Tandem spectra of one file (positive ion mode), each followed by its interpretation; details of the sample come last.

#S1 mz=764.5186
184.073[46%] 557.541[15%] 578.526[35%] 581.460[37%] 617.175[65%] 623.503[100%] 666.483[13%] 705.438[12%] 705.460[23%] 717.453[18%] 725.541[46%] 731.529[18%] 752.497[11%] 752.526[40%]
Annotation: Best ion formula, uncertain: C41H76NNaO8P+. Another ion of the same compound would help confirm this. Confidence 0.79. Retention 5.8 min.
Assigned peaks: 581.460 = C38H61O4+; 666.483 = C36H70NNaO6P+ loss of C5H6O2

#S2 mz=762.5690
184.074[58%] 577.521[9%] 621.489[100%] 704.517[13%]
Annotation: Tentatively the lipid PS O-35:1 (C41H80NO9P, [M+H]+). Confidence 0.64. Retention 5.8 min.
Assigned peaks: 184.074 = C5H15NO4P+; 577.521 = C37H69O4+; 621.489 = C34H70O7P+

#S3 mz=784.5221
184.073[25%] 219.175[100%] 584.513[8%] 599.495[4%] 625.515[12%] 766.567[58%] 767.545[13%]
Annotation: C48H70N3O6+; most likely C48H69N3O6 as [M+H]+. No structure assigned. Confidence 0.70. Retention 5.6 min.
Assigned peaks: 184.073 = C7H10N3O3+; 219.175 = C15H23O+; 599.495 = C41H63N2O+
Ranked candidates for C48H69N3O6 [M+H]+: Irganox 3114, CC(C)(C)c1cc(Cn2c(=O)n(Cc3cc(C(C)(C)C)c(O)c(C(C)(C)C)c3)c(=O)n(Cc3cc(C(C)(C)C)c(O)c(C(C)(C)C)c3)c2=O)cc(C(C)(C)C)c1O (0.30); other (0.70)

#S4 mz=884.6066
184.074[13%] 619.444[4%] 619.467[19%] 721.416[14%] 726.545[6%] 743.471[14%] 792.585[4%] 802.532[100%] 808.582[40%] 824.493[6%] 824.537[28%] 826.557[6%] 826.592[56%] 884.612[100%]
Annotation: Tentatively the lipid Hex2Cer 34:1;O2 (C46H87NO13, [M+Na]+). Another ion of the same compound would help confirm this. Confidence 0.56. Retention 5.9 min.

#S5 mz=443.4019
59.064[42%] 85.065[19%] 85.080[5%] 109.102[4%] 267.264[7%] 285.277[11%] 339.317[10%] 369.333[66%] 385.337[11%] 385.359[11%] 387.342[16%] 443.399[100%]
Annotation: Mass differences fit C4H8 to 387.342. By mass alone: 109.102 C8H13+. Retention 5.9 min.

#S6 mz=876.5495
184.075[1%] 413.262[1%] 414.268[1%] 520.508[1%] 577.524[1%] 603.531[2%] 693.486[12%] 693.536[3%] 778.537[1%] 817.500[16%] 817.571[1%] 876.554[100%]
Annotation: C50H80NNaO8P+; most likely C50H80NO8P as [M+Na]+. No structure assigned. Class: Glycerophospholipids. A better scan would help confirm this. Confidence 0.86. Retention 5.8 min.
Assigned peaks: 817.500 = C47H73NNaO7P+•; 876.554 = precursor

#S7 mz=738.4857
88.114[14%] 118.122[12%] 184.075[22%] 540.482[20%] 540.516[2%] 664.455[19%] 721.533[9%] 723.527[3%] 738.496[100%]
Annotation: Candidate ion formulas, none certain: C44H69NO6P+ (score 0.10, explains 66%). By mass alone: 118.122 C6H16NO+. Retention 5.4 min.

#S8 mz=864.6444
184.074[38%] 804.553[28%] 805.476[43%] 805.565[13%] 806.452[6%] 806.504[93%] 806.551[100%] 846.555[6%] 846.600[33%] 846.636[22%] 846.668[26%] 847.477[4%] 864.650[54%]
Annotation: Best ion formula, uncertain: C50H91NO8P+. Retention 5.6 min.

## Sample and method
Study design: Mice fed a 5% ethanol diet for 10 days were injected with adenovirus expressing shRNA against Bmal1 or a control shRNA (Lacz) to test how Bmal1 knockdown affects liver metabolism. Liver tissue from each group was pooled. Pooled plasma, lipid standards and pooled experiment samples served as QC and standards.
Method: positive mode
Run type: pooled QC
Study: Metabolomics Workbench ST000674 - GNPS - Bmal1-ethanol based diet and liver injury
